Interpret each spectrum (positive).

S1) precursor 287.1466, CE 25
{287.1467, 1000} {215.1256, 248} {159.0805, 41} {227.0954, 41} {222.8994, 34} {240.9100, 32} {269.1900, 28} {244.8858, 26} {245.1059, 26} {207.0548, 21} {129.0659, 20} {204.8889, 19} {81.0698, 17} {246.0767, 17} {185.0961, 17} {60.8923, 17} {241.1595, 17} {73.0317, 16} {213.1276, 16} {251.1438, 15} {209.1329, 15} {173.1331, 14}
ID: Tentative composition C12H24NaO6+. Confidence 0.54.
Peak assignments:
- m/z 81.0698 C6H9+
- m/z 159.0805 C11H11O+
- m/z 215.1256 C9H20NaO4+
- m/z 287.1467 C12H24NaO6+ (precursor)

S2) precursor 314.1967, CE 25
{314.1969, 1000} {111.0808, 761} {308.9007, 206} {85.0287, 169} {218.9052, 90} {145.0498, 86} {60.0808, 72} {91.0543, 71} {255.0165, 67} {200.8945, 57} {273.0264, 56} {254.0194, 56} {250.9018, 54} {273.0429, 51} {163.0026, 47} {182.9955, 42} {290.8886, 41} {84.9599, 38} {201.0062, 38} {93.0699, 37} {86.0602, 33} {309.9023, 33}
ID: Tentative composition C16H28NO5+. This spectrum alone may not be enough to confirm it. Confidence 0.71.
Peak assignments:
- m/z 60.0808 C3H10N+
- m/z 85.0287 C4H5O2+
- m/z 86.0602 C4H8NO+
- m/z 91.0543 C7H7+
- m/z 93.0699 C7H9+
- m/z 111.0808 C7H11O+
- m/z 145.0498 C6H9O4+
- m/z 314.1969 C16H28NO5+ (precursor)

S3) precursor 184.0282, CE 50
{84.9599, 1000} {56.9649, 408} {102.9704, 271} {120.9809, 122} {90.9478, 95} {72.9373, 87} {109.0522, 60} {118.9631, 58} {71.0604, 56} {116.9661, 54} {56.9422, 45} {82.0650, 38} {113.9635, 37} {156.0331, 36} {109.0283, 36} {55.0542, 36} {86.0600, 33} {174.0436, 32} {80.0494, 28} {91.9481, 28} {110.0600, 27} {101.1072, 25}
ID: Reads as inorganic or metal-containing ion. Confidence 0.80.

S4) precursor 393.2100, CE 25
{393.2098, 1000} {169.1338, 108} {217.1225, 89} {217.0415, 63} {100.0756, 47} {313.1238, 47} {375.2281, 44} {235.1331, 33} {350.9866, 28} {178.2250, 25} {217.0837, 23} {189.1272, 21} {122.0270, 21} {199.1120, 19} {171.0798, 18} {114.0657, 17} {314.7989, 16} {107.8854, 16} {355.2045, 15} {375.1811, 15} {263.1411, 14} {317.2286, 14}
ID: Tentative composition C16H34NaO9+. Another ion of the same compound would help confirm this.

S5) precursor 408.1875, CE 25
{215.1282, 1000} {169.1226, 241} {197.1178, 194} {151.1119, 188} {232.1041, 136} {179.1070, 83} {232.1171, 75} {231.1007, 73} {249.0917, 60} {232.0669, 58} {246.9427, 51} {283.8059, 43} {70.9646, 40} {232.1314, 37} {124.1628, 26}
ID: Likely formula C17H26O10 ([M+NH4]+, ion C17H30NO10+). Confidence 0.86.
Peak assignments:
- m/z 151.1119 C10H15O+
- m/z 169.1226 C10H17O2+
- m/z 179.1070 C11H15O2+
- m/z 197.1178 C11H17O3+
- m/z 215.1282 C11H19O4+
- m/z 232.0669 C5H14NO9+

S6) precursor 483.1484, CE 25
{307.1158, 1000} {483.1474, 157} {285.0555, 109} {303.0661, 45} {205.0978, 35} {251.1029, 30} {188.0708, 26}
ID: Tentative composition C20H28NaO12+. Confidence 0.62.
Peak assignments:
- m/z 307.1158 C14H20NaO6+
- m/z 483.1474 C20H28NaO12+ (precursor)

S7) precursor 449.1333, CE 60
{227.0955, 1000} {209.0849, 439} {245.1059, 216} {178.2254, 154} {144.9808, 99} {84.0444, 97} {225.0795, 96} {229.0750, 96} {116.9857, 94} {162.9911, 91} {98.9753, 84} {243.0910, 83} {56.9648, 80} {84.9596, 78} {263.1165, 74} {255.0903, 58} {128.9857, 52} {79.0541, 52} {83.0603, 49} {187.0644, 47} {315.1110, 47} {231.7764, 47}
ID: Small ions: 84.0444 C4H6NO+, 79.0541 C6H7+.

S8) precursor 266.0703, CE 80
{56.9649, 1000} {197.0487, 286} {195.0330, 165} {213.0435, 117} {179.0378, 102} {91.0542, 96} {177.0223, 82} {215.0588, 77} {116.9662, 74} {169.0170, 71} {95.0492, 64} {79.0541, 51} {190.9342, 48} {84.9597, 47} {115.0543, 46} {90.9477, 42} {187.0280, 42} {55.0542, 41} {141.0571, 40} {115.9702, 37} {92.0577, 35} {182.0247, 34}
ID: Reads as calcium adduct ion (CaC11H16NO4+). This scan alone may not settle the call. Confidence 0.76.

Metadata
Organism listed for the study: Homo sapiens
Study: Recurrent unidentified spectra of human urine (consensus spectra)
